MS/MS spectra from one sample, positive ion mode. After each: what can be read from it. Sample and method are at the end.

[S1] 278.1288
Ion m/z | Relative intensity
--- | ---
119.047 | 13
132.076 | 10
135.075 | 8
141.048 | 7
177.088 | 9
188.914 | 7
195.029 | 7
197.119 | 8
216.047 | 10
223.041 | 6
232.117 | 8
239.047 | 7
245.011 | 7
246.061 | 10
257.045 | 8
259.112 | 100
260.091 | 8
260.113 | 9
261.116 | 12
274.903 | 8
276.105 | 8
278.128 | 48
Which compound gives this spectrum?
Best ion formula, uncertain: C17H16N3O+. Elutes at 2.3 min.

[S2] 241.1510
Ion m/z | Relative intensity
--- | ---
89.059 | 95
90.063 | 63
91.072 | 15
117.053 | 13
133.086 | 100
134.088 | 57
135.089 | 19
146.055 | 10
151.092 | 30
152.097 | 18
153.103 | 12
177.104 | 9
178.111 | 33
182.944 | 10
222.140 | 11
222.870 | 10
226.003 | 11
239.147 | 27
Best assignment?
Fragments with one fitting formula: 89.059 C4H9O2+. Often a marker: 89.059 (polyethylene glycol unit); isomers are possible. Elutes at 2.4 min.

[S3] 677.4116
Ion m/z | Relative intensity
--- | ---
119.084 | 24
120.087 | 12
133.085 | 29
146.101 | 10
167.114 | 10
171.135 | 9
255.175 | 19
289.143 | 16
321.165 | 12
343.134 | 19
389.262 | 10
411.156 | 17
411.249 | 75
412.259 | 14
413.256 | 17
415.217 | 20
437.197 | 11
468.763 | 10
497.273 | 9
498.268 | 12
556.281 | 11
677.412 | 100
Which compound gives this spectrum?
Unknown. Elutes at 5.3 min.

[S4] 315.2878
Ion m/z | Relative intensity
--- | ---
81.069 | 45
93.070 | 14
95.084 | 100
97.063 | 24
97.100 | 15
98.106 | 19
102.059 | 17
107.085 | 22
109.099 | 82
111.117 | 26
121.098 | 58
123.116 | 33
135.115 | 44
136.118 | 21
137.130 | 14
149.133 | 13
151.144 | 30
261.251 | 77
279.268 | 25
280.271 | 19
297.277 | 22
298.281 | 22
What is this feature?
Best ion formula, uncertain: C19H39O3+. This ion alone may not settle the call. Elutes at 6.6 min.

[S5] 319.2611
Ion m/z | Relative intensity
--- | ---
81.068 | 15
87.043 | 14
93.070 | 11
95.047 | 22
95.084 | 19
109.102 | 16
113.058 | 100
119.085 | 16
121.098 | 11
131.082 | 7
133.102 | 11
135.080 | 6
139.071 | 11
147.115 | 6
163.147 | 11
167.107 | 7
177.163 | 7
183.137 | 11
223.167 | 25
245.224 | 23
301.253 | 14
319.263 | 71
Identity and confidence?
The ion is C21H35O2+. Elutes at 6.6 min.

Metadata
Source: Homo sapiens
Mass spectrometer: maXis
Preparation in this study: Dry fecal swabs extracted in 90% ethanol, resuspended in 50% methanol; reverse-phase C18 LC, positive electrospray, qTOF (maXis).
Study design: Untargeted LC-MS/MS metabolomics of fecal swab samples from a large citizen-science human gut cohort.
Material: feces
Clinical group: healthy
Extract: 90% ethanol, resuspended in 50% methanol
Data set: AmericanGut3K dataset
